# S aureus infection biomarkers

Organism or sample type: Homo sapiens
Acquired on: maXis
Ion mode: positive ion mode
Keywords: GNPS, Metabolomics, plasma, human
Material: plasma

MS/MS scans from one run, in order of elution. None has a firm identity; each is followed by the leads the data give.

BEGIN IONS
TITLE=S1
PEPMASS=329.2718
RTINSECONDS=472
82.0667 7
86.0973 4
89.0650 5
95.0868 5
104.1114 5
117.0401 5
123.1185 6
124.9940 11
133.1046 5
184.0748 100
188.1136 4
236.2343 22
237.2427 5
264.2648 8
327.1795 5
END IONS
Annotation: Small ions: 123.1185 C9H15+, 82.0667 C5H8N+.

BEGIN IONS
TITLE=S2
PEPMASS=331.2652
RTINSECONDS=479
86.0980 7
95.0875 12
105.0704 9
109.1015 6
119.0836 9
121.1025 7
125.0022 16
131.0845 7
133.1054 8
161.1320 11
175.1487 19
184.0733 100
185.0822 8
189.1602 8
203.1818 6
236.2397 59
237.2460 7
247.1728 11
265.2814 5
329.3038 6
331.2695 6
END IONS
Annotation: Small ions: 121.1025 C9H13+, 109.1015 C8H13+, 105.0704 C8H9+, 86.0980 C5H12N+.

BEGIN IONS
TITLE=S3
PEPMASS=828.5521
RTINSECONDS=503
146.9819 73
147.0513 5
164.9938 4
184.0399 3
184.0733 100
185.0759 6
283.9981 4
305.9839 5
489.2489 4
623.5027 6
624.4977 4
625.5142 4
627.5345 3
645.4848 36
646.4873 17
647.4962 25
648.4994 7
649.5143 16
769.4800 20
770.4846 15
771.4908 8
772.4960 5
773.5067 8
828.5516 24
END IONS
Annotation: Tentative composition C46H80NNaO8P+.
Peaks: 146.9819 C2H5NaO4P+; 769.4800 C43H71NaO8P+; 771.4908 C43H73NaO8P+; 772.4960 C42H72NNaO8P+; 828.5516 precursor

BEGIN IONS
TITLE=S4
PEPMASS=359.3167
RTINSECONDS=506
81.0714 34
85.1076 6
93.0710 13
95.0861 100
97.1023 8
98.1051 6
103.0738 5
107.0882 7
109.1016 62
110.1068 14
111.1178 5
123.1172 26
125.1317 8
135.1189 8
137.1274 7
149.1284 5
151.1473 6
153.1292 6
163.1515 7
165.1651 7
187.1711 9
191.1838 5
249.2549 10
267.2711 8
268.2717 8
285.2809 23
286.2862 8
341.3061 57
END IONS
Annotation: Probably MG 18:0, C21H42O4, as [M+H]+.
Peaks: 81.0714 C6H9+; 93.0710 C7H9+; 95.0861 C7H11+; 97.1023 C7H13+; 109.1016 C8H13+; 111.1178 C8H15+; 123.1172 C9H15+; 125.1317 C9H17+; 151.1473 C11H19+; 153.1292 C10H17O+; 165.1651 C12H21+; 187.1711 C11H23O2+; 267.2711 C18H35O+; 285.2809 C18H37O2+; 341.3061 C21H41O3+

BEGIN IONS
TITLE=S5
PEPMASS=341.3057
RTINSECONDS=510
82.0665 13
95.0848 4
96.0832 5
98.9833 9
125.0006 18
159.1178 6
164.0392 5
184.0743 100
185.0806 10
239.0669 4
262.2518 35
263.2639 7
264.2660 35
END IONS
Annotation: Small ions: 82.0665 C5H8N+.

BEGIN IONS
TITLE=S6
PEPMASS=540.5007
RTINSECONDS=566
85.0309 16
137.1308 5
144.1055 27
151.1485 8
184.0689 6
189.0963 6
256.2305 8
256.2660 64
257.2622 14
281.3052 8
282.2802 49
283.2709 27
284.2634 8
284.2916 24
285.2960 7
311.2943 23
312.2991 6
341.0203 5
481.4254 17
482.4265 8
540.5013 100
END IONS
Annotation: Tentative composition C33H66NO4+.
Peaks: 151.1485 C11H19+; 256.2660 C16H34NO+; 282.2802 C18H36NO+; 311.2943 C20H39O2+; 481.4254 C30H57O4+; 540.5013 precursor

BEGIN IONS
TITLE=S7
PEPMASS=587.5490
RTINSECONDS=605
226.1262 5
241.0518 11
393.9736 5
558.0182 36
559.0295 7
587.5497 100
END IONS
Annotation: Composition C36H72N2NaO2+; not identified further. This ion alone may not settle the call.

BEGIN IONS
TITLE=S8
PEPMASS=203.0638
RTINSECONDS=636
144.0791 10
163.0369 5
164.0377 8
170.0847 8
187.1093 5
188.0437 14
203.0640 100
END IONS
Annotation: Tentative composition C11H11N2S+. This spectrum alone may not be enough to confirm it.

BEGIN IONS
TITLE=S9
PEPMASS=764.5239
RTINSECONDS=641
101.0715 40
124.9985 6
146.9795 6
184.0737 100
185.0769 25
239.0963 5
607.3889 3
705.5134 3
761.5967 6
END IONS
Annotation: Tentative composition C43H75NO8P+.
Peaks: 184.0737 C5H15NO4P+

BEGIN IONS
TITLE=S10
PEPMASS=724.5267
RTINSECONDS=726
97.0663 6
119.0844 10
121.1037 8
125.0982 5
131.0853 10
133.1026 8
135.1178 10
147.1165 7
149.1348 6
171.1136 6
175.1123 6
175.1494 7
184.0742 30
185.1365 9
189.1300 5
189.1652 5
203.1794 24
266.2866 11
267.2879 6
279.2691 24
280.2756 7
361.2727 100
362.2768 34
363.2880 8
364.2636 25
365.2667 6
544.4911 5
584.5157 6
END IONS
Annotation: Ion C41H75NO7P+, likely [M+H]+ of C41H74NO7P; structure open. Class: Glycerophospholipids. This scan alone may not settle the call.
Peaks: 97.0663 C6H9O+; 119.0844 C9H11+; 131.0853 C10H11+; 133.1026 C10H13+; 135.1178 C10H15+; 147.1165 C11H15+; 175.1123 C12H15O+; 175.1494 C13H19+; 184.0742 C5H15NO4P+; 189.1652 C14H21+; 203.1794 C15H23+; 266.2866 C18H36N+; 279.2691 C19H35O+; 361.2727 C23H37O3+; 363.2880 C23H39O3+; 584.5157 C35H71NO3P+

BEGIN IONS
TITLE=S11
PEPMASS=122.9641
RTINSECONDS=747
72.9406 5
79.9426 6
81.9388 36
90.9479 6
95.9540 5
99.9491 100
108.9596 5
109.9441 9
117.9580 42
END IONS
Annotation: Likely inorganic or metal-containing ion.

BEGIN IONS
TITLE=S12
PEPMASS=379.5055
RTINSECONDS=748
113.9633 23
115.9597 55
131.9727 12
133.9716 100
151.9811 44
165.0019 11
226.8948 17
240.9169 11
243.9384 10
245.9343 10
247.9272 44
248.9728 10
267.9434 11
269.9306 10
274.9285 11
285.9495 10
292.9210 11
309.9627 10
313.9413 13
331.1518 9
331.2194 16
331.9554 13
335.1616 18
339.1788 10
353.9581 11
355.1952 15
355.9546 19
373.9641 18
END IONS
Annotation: Likely inorganic or metal-containing ion. This scan alone may not settle the call.
